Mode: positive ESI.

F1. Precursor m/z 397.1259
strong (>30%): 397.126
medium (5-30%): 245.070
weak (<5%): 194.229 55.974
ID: Tentative composition C20H22NaO7+. This scan alone may not settle the call. Retention time: 3.2 min.

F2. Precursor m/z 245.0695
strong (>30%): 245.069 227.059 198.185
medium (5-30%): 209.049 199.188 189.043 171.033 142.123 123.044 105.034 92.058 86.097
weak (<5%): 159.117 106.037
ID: Likely metal adduct ion. This scan alone may not settle the call. Retention time: 3.2 min.

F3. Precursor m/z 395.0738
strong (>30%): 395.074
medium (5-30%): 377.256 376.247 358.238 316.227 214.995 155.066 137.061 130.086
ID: Tentative composition C19H16NaO8+. This scan alone may not settle the call. Retention time: 3.3 min.

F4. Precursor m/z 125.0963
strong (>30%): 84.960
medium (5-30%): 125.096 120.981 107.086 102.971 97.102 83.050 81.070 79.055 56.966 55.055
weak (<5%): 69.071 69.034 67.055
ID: Ion C8H13O+, likely [M+H]+ of C8H12O; structure open. Much of the strong signal is not assigned to this ion. Retention time: 3.3 min.

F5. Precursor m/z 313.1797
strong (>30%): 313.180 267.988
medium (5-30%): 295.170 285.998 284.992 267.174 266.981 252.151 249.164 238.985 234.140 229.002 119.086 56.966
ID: The ion is C20H25O3+. Retention time: 3.4 min.

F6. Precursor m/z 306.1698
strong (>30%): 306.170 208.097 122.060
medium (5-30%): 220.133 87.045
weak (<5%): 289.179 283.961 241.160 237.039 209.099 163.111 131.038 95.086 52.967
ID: Tentative composition C17H24NO4+. Retention time: 3.4 min.
Annotated peaks: m/z 87.045 C4H7O2+; m/z 122.060 C7H8NO+; m/z 208.097 C11H14NO3+ (C6H10O lost); m/z 220.133 C13H18NO2+ (C4H6O2 lost); m/z 306.170 C17H24NO4+ (precursor)

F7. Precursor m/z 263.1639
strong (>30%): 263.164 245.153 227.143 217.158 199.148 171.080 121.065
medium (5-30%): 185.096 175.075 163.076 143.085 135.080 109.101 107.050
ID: The ion is C16H23O3+. Retention time: 3.4 min.
Ranked candidates for C16H24O4 [M+H-H2O]+: CC1CCCC=CC2CC(O)CC2C(O)C=CC(=O)O1: 0.24; something else: 0.76
Annotated peaks: m/z 107.050 C7H7O+; m/z 109.101 C8H13+; m/z 121.065 C8H9O+; m/z 135.080 C9H11O+; m/z 143.085 C11H11+; m/z 163.076 C10H11O2+; m/z 175.075 C11H11O2+ (C5H12O lost); m/z 185.096 C13H13O+ (C3H10O2 lost); m/z 199.148 C15H19+ (CH2O2 + H2O lost); m/z 217.158 C15H21O+ (CH2O2 lost); m/z 227.143 C16H19O+ (2 H2O lost); m/z 245.153 C16H21O2+ (H2O lost); m/z 263.164 C16H23O3+ (precursor)

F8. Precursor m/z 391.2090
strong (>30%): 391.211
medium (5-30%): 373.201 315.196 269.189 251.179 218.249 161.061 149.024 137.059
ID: Ion C20H32NaO6+, likely [M+Na]+ of C20H32O6; structure open. Retention time: 3.4 min.
Ranked candidates for C20H32O6 [M+Na]+: 20-hydroxy-PGE2 (LMFA03010014), O=C(O)CCCC=CCC1C(=O)CC(O)C1C=CC(O)CCCCCO: 0.11; something else: 0.89
Annotated peaks: m/z 137.059 C8H9O2+; m/z 149.024 C8H5O3+; m/z 161.061 C10H9O2+; m/z 269.189 C17H26NaO+; m/z 315.196 C20H27O3+ (H5NaO3 lost); m/z 391.211 C20H32NaO6+ (precursor)

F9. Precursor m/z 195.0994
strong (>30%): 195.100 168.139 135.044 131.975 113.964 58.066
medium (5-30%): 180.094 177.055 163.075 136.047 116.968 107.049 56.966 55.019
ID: Not annotated. Retention time: 3.4 min.

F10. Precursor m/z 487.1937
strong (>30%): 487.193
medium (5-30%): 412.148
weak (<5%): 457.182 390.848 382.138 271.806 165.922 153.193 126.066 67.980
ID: The ion is C24H32NaO9+. This scan alone may not settle the call. Retention time: 3.4 min.

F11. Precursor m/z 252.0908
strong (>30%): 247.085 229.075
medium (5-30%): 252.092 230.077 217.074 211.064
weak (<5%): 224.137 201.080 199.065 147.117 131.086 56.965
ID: Likely metal adduct ion. Retention time: 3.5 min.

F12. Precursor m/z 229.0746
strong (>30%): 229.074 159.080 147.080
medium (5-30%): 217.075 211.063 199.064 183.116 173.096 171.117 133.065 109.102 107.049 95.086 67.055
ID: Losses from the precursor: H2O to 211.063, CH2O to 199.064. Small ions: 147.080 C10H11O+, 109.102 C8H13+, 107.049 C7H7O+, 95.086 C7H11+, 67.055 C5H7+. Retention time: 3.5 min.

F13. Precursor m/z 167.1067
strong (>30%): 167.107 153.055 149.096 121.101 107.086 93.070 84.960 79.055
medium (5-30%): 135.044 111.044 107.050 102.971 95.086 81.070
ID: The ion is C10H15O2+. Retention time: 3.5 min.
Annotated peaks: m/z 79.055 C6H7+ (C4H8O2 lost); m/z 81.070 C6H9+ (C4H6O2 lost); m/z 93.070 C7H9+ (C3H6O2 lost); m/z 95.086 C7H11+ (C3H4O2 lost); m/z 107.050 C7H7O+ (C3H8O lost); m/z 107.086 C8H11+ (C2H4O2 lost); m/z 111.044 C6H7O2+ (C4H8 lost); m/z 121.101 C9H13+ (CH2O2 lost); m/z 149.096 C10H13O+ (H2O lost); m/z 167.107 C10H15O2+ (precursor)

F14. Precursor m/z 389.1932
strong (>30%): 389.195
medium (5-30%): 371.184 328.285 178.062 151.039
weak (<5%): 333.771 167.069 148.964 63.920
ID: Tentative composition C20H30NaO6+. Retention time: 3.5 min.
Annotated peaks: m/z 151.039 C8H7O3+; m/z 178.062 C10H10O3+•; m/z 371.184 C20H28NaO5+ (H2O lost); m/z 389.195 C20H30NaO6+ (precursor)

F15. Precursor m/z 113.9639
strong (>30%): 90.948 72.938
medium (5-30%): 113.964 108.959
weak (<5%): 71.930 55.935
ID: Reads as iron adduct ion (FeC2H4NO+). Retention time: 3.5 min.

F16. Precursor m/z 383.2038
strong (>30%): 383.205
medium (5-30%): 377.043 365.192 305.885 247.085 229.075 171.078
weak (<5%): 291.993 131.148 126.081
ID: Tentative composition C18H32NaO7+. This scan alone may not settle the call. Retention time: 3.5 min.

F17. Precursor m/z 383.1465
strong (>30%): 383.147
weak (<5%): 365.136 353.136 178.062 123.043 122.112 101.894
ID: Tentative composition C20H24NaO6+. Retention time: 3.6 min.
Annotated peaks: m/z 178.062 C10H10O3+•; m/z 353.136 C19H22NaO5+ (CH2O lost); m/z 365.136 C20H22NaO5+ (H2O lost); m/z 383.147 C20H24NaO6+ (precursor)

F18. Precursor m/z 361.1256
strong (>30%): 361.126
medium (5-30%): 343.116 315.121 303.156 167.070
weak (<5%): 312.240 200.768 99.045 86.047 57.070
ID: Tentative composition C17H22NaO7+. Retention time: 3.6 min.
Annotated peaks: m/z 57.070 C4H9+; m/z 99.045 C5H7O2+; m/z 167.070 C9H11O3+; m/z 315.121 C16H20NaO5+ (CH2O2 lost); m/z 343.116 C17H20NaO6+ (H2O lost); m/z 361.126 C17H22NaO7+ (precursor)

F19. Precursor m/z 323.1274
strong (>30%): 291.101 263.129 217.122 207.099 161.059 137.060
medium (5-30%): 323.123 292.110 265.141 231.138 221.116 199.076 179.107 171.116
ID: Tentative composition C20H19O4+. Retention time: 3.6 min.

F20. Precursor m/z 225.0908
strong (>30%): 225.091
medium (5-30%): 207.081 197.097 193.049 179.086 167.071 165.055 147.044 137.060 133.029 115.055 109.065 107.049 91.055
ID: Ion C15H13O2+, likely [M+H]+ of C15H12O2; structure open. Retention time: 3.6 min.
Ranked candidates for C15H12O2 [M+H]+: S-dalbergione, C=CC(C1=CC(=O)C=CC1=O)c1ccccc1: 0.30; 2-phenyl-2H-chromen-8-ol, Oc1cccc2c1OC(c1ccccc1)C=C2: 0.04; 2-[(E)-3-phenylprop-2-enyl]cyclohexa-2,5-diene-1,4-dione, O=C1C=CC(=O)C(CC=Cc2ccccc2)=C1: 0.04; something else: 0.62
Annotated peaks: m/z 91.055 C7H7+; m/z 107.049 C7H7O+; m/z 109.065 C7H9O+; m/z 115.055 C9H7+; m/z 133.029 C8H5O2+ (C7H8 lost); m/z 137.060 C8H9O2+ (C7H4 lost); m/z 147.044 C9H7O2+ (C6H6 lost); m/z 179.086 C14H11+ (CH2O2 lost); m/z 197.097 C14H13O+ (CO lost); m/z 207.081 C15H11O+ (H2O lost); m/z 225.091 C15H13O2+ (precursor)

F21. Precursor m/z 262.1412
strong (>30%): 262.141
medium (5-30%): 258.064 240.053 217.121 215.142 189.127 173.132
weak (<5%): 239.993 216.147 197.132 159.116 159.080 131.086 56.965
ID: The ion is C13H21NNaO3+. Another ion of the same compound would help confirm this. Retention time: 3.6 min.

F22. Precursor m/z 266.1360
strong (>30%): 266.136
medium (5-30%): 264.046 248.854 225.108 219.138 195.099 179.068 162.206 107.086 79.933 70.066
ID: The ion is C12H21NNaO4+. Another ion of the same compound would help confirm this. Retention time: 3.7 min.

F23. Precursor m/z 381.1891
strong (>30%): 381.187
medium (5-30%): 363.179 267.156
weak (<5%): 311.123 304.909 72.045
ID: Losses from the precursor: H2O to 363.179. Small ions: 72.045 C3H6NO+. Tentative formulas, best first: C19H24F3N4O+ (score 0.24, explains 67%). Retention time: 3.7 min.

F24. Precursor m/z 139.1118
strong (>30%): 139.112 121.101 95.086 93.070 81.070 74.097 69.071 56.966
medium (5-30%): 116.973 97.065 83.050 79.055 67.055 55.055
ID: The ion is C9H15O+. Retention time: 3.7 min.
Ranked candidates: Trans,cis-2,6-Nonadienal, CCC=CCCC=CC=O as [M+H]+: 0.10; 4-Hydroxynonenal, CCCCCC(O)C=CC=O as [M+H-H2O]+: 0.05; 2-prop-2-enylcyclohexan-1-one, C=CCC1CCCCC1=O as [M+H]+: 0.03; something else: 0.82
Annotated peaks: m/z 55.055 C4H7+ (C5H8O lost); m/z 67.055 C5H7+ (C4H8O lost); m/z 69.071 C5H9+ (C4H6O lost); m/z 79.055 C6H7+ (C3H8O lost); m/z 81.070 C6H9+ (C3H6O lost); m/z 83.050 C5H7O+ (C4H8 lost); m/z 93.070 C7H9+ (C2H6O lost); m/z 95.086 C7H11+ (C2H4O lost); m/z 97.065 C6H9O+ (C3H6 lost); m/z 121.101 C9H13+ (H2O lost); m/z 139.112 C9H15O+ (precursor)

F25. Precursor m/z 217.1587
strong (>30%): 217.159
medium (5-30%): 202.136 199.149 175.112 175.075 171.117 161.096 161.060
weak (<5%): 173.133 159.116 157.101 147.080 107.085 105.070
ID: The ion is C15H21O+. Retention time: 3.8 min.
Annotated peaks: m/z 105.070 C8H9+; m/z 107.085 C8H11+; m/z 157.101 C12H13+ (C3H8O lost); m/z 159.116 C12H15+ (C3H6O lost); m/z 161.096 C11H13O+ (C4H8 lost); m/z 171.117 C13H15+ (C2H6O lost); m/z 173.133 C13H17+ (C2H4O lost); m/z 175.112 C12H15O+ (C3H6 lost); m/z 199.149 C15H19+ (H2O lost); m/z 202.136 C14H18O+•; m/z 217.159 C15H21O+ (precursor)

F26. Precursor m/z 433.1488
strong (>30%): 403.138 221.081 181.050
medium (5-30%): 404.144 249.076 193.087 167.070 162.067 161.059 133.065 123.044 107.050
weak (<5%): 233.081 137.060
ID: Ion C22H25O9+, likely [M+H]+ of C22H24O9; structure open. Retention time: 3.8 min.
Ranked candidates for C22H24O9 [M+H]+: C=C(C(=O)c1cc(OC)c(O)c(OC)c1)C(CO)C(=O)c1cc(OC)c(O)c(OC)c1: 0.18; COc1cc(C2OC(=O)C3C(c4cc(OC)c(O)c(OC)c4)OCC23)cc(OC)c1O (in silico): 0.09; something else: 0.73
Annotated peaks: m/z 107.050 C7H7O+; m/z 123.044 C7H7O2+; m/z 133.065 C9H9O+; m/z 161.059 C10H9O2+; m/z 167.070 C9H11O3+; m/z 181.050 C9H9O4+; m/z 193.087 C11H13O3+; m/z 221.081 C12H13O4+; m/z 249.076 C13H13O5+

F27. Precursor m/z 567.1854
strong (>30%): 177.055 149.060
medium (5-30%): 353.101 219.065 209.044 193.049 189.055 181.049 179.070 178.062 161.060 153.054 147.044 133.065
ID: Tentative composition C30H31O11+. Retention time: 3.8 min.
Annotated peaks: m/z 133.065 C9H9O+; m/z 147.044 C9H7O2+; m/z 149.060 C9H9O2+; m/z 153.054 C8H9O3+; m/z 161.060 C10H9O2+; m/z 177.055 C10H9O3+; m/z 178.062 C10H10O3+•; m/z 179.070 C10H11O3+; m/z 181.049 C9H9O4+; m/z 189.055 C11H9O3+; m/z 193.049 C10H9O4+; m/z 209.044 C10H9O5+; m/z 219.065 C12H11O4+

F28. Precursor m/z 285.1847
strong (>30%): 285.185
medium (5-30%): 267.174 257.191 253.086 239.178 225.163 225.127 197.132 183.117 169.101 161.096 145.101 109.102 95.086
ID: The ion is C19H25O2+. Retention time: 3.9 min.
Ranked candidates for C19H26O3 [M+H-H2O]+: formestane, CC12CCC3C(CCC4=C(O)C(=O)CCC43C)C1CCC2=O: 0.17; something else: 0.83
Annotated peaks: m/z 95.086 C7H11+; m/z 109.102 C8H13+; m/z 145.101 C11H13+; m/z 161.096 C11H13O+; m/z 169.101 C13H13+; m/z 183.117 C14H15+; m/z 225.127 C16H17O+ (C3H8O lost); m/z 257.191 C18H25O+ (CO lost); m/z 267.174 C19H23O+ (H2O lost); m/z 285.185 C19H25O2+ (precursor)

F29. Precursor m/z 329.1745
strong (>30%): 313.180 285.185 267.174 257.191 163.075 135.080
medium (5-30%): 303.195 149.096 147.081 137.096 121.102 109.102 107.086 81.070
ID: Tentative composition C20H25O4+. This scan alone may not settle the call. Retention time: 3.9 min.
Annotated peaks: m/z 81.070 C6H9+; m/z 107.086 C8H11+; m/z 109.102 C8H13+; m/z 121.102 C9H13+; m/z 135.080 C9H11O+; m/z 137.096 C9H13O+; m/z 147.081 C10H11O+; m/z 149.096 C10H13O+; m/z 163.075 C10H11O2+; m/z 257.191 C18H25O+ (C2O3 lost); m/z 267.174 C19H23O+ (CH2O3 lost); m/z 285.185 C19H25O2+ (CO2 lost)

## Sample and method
Instrument: Q Exactive
Run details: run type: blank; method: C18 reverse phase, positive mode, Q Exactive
Title: ONR Primary - Stool and Plasma
